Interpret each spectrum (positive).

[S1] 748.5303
strong (>30%): 89.059 [C4H9O2+] 133.087 [C6H13O3+]
medium (5-30%): 73.061 85.101 [C6H13+] 90.061 117.089 [C6H13O2+] 123.079 [C8H11O+] 177.105 178.114 195.099 [C11H15O3+] 243.092 381.170 402.155 411.688
ID: Tentatively CCCCCCCCCCOCCOCCOCCOCCOCCOCCOCCOCCOCCOCCOCCOCCOCCO or a related isomer (C36H74O14, [M+NH4]+). A better scan would help confirm this. RT = 139 s.
Possible structures for C36H74O14 [M+NH4]+ (probability): 58% CCCCCCCCCCOCCOCCOCCOCCOCCOCCOCCOCCOCCOCCOCCOCCOCCO; 42% something else

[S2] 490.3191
strong (>30%): 490.324 [C25H45N3NaO5+ (precursor)]
weak (<5%): 85.097 108.879 182.061 [C12H8NO+] 299.191 [C13H28N2NaO4+] 329.252 [C19H34N2NaO+] 369.134 413.308 413.340 419.293 [C24H39N2O4+] 487.506 487.872
ID: Best ion formula, uncertain: C25H45N3NaO5+. A better scan would help confirm this. RT = 141 s

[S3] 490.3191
strong (>30%): 96.081 [C6H10N+] 120.078 [C6H11NNa+] 164.066 182.062 281.044 291.096 [C12H16N2NaO5+] 306.201 307.204 349.252 373.278 [C21H38N2NaO2+] 419.292 [C24H39N2O4+] 420.286
medium (5-30%): 133.087 287.208 [C16H28N2NaO+]
ID: C25H45N3NaO5+; most likely C25H45N3O5 as [M+Na]+. No structure assigned. A better scan would help confirm this. RT = 141 s

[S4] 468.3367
strong (>30%): 203.136 440.343 [C24H46N3O4+] 441.342 468.342 [C25H46N3O5+ (precursor)]
medium (5-30%): 86.095 [C5H12N+] 154.132 [C8H16N3+] 266.205 [C11H28N3O4+] 284.222 [C16H30NO3+] 327.216 [C18H31O5+] 327.261 [C18H35N2O3+] 351.292 397.303 [C22H41N2O4+] 437.139 442.354
ID: C25H46N3O5+; most likely C25H45N3O5 as [M+H]+. No structure assigned. A better scan would help confirm this. RT = 141 s

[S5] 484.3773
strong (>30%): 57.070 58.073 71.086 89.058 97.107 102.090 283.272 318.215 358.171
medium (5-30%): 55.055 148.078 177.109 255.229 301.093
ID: Composition C24H54NO8+; not identified further. A better scan would help confirm this. RT = 143 s

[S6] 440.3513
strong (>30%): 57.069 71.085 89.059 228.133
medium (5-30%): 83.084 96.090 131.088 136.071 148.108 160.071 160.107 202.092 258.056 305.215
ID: Fragments with one fitting formula: 89.059 C4H9O2+, 83.084 C6H11+, 71.085 C5H11+, 57.069 C4H9+. Formula: undetermined. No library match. RT = 143 s

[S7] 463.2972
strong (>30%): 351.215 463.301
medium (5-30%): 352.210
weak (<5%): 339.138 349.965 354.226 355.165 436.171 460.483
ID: Best ion formula, uncertain: C25H44NaO6+. A better scan would help confirm this. RT = 144 s.
Possible structures for C25H44O6 [M+Na]+ (probability): 13% CCCCCCC(C)(C)c1ccc(OCCOCCOCCOCCOCCO)cc1; 87% something else

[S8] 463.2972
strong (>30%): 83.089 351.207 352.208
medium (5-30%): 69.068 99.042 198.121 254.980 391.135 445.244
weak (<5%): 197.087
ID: Best ion formula, uncertain: C25H44NaO6+. A better scan would help confirm this. Some main peaks are unassigned, so the spectrum may be mixed. RT = 144 s

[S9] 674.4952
strong (>30%): 674.501 [C33H72NO12+ (precursor)]
medium (5-30%): 133.087 [C6H13O3+] 243.234 [C15H31O2+] 657.470 [C33H69O12+]
weak (<5%): 72.089 73.063 87.045 [C4H7O2+] 177.109 287.254 [C17H35O3+] 353.219 503.306 [C22H47O12+] 537.485 659.467 659.494
ID: Best ion formula, uncertain: C33H72NO12+. A better scan would help confirm this. RT = 146 s.
Possible structures for C33H68O12 [M+NH4]+ (probability): 24% CCCCCCCCCCCOCCOCCOCCOCCOCCOCCOCCOCCOCCOCCOCCO; 76% something else

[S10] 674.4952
strong (>30%): 57.069 [C4H9+] 71.084 [C5H11+] 89.059 [C4H9O2+] 133.084
medium (5-30%): 73.063 83.088 85.101 [C6H13+] 97.100 [C7H13+] 134.088 223.149 [C17H19+]
weak (<5%): 86.107 87.041 131.076 537.485
ID: Tentatively CCCCCCCCCCCOCCOCCOCCOCCOCCOCCOCCOCCOCCOCCOCCO or a related isomer (C33H68O12, [M+NH4]+). Likely class: Organooxygen compounds. RT = 146 s.
Possible structures for C33H68O12 [M+NH4]+ (probability): 63% CCCCCCCCCCCOCCOCCOCCOCCOCCOCCOCCOCCOCCOCCOCCO; 37% something else

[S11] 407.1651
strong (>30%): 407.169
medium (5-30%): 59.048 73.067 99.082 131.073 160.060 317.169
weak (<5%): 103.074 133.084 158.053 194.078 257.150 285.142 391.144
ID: Fragments with one fitting formula: 99.082 C6H11O+, 59.048 C3H7O+. Tentative formulas, best first: C16H27N2O10+ (score 0.18, explains 77%). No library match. RT = 148 s

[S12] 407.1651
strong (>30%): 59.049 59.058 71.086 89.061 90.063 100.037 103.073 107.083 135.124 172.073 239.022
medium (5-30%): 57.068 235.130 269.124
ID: Fragments with one fitting formula: 71.086 C5H11+, 59.049 C3H7O+. Formula: undetermined. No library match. RT = 148 s

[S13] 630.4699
strong (>30%): 57.071 [C4H9+] 71.085 [C5H11+] 87.044 [C4H7O2+] 89.059 [C4H9O2+] 96.075 140.069 247.201 487.113
medium (5-30%): 142.165 163.091 390.168 447.093 517.332 550.984
ID: Best ion formula, uncertain: C31H68NO11+. A better scan would help confirm this. RT = 148 s

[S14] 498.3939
strong (>30%): 57.069 [C4H9+] 71.085 [C5H11+] 85.100 [C6H13+] 89.059 [C4H9O2+]
medium (5-30%): 58.071 69.066 72.089 73.065 [C4H9O+] 83.086 [C6H11+] 87.044 [C4H7O2+] 90.061 133.085 [C6H13O3+] 172.111 [C12H14N+] 404.326
ID: Tentatively CCCCCCCCCCCOCCOCCOCCOCCOCCOCCOCCO or a related isomer (C25H52O8, [M+NH4]+). Likely class: Organooxygen compounds. RT = 149 s.
Possible structures for C25H52O8 [M+NH4]+ (probability): 55% CCCCCCCCCCCOCCOCCOCCOCCOCCOCCOCCO; 45% something else

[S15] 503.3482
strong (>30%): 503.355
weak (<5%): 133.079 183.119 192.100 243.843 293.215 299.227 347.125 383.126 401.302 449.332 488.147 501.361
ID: Best ion formula, uncertain: C25H52NaO8+. This ion alone may not settle the call. RT = 149 s

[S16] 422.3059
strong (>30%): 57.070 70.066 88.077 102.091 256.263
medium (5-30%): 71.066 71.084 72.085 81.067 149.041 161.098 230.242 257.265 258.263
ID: Fragments with one fitting formula: 71.084 C5H11+, 70.066 C4H8N+, 57.070 C4H9+. Formula: undetermined. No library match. RT = 151 s

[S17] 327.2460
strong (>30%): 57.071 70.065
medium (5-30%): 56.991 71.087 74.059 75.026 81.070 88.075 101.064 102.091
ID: Tentative formulas, best first: C18H35N2OS+ (score 0.76, explains 81%). The first would be C18H34N2OS as [M+H]+. Under C18H35N2OS+: peaks explained: 102.091 C5H12NO+, 88.075 C4H10NO+, 81.070 C6H9+, 75.026 C3H7S+, 74.059 C3H8NO+, 71.087 C5H11+, 70.065 C4H8N+, 57.071 C4H9+. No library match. RT = 152 s

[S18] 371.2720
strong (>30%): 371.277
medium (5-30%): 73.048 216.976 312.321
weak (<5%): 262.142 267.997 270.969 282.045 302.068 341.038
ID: Composition C19H40NaO5+; not identified further. This ion alone may not settle the call. RT = 152 s

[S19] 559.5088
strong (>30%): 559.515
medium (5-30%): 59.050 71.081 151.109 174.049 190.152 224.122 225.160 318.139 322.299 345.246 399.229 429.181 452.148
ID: Best ion formula, uncertain: C34H68N2NaO2+. This ion alone may not settle the call. RT = 156 s

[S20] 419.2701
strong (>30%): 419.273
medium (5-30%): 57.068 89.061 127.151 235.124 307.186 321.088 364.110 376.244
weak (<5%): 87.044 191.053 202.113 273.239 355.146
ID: Fragments with one fitting formula: 87.044 C4H7O2+, 57.068 C4H9+. Formula: undetermined. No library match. RT = 156 s

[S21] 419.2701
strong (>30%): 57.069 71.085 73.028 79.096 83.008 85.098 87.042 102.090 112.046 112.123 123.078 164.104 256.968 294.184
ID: Fragments with one fitting formula: 73.028 C3H5O2+, 71.085 C5H11+, 57.069 C4H9+. Formula: undetermined. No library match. RT = 156 s

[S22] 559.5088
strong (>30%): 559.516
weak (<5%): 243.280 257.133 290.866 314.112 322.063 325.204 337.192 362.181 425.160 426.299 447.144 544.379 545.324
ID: Composition C34H68N2NaO2+; not identified further. This ion alone may not settle the call. RT = 158 s

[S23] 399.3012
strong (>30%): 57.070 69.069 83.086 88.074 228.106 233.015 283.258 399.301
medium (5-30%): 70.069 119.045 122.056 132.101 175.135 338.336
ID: Fragments with one fitting formula: 88.074 C4H10NO+, 83.086 C6H11+, 69.069 C5H9+, 57.070 C4H9+. Formula: undetermined. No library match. RT = 160 s

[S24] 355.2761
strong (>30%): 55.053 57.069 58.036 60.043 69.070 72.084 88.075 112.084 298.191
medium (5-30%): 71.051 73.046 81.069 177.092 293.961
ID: Reads as siloxane background ion. A better scan would help confirm this. RT = 162 s

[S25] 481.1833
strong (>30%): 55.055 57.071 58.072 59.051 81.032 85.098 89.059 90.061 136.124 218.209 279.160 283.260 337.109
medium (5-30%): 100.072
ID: Fragments with one fitting formula: 89.059 C4H9O2+, 55.055 C4H7+. Formula: undetermined. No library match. RT = 163 s

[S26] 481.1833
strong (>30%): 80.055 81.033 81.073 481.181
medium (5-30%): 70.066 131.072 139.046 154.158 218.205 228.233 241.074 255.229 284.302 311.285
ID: Fragments with one fitting formula: 154.158 C10H20N+, 70.066 C4H8N+. Formula: undetermined. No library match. RT = 165 s

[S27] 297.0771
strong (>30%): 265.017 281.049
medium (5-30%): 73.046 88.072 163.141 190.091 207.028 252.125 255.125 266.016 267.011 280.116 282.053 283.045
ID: Reads as siloxane background ion. A better scan would help confirm this. RT = 165 s

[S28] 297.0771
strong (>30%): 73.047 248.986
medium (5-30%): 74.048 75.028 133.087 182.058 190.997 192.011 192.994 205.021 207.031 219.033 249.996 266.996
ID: Reads as siloxane background ion. A better scan would help confirm this. RT = 165 s

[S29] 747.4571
strong (>30%): 747.462 [C40H68NaO11+ (precursor)]
medium (5-30%): 57.033 [C3H5O+] 610.321 729.452 [C40H66NaO10+]
weak (<5%): 197.007 565.294 585.146 606.304 615.071 679.306 680.310 681.423 687.164 689.431
ID: Best ion formula, uncertain: C40H68NaO11+. A better scan would help confirm this. RT = 167 s.
Possible structures for C40H68O11 [M+Na]+ (probability): 34% Nigericin, COC1CC(CC2CCC(C)C(C(C)C(=O)O)O2)OC2(OC(C)(C3CCC(C)(C4OC(C5OC(O)(CO)C(C)CC5C)CC4C)O3)CC2C)C1C; 11% Abierixin, COC1CC(CC(O)CCC(C)C=C(C)C(=O)O)OC2(OC(C)(C3CCC(C)(C4OC(C5OC(O)(CO)C(C)CC5C)CC4C)O3)CC2C)C1C; 55% something else

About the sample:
Organism: Antarctic bacteria
MS platform: Agilent QTOF
This injection: treatment: sodium nitroprusside (SNP)
Data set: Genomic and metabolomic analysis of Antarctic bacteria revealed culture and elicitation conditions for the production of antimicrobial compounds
Tags: Metabolome, Antarctic, Bacteria
Accession: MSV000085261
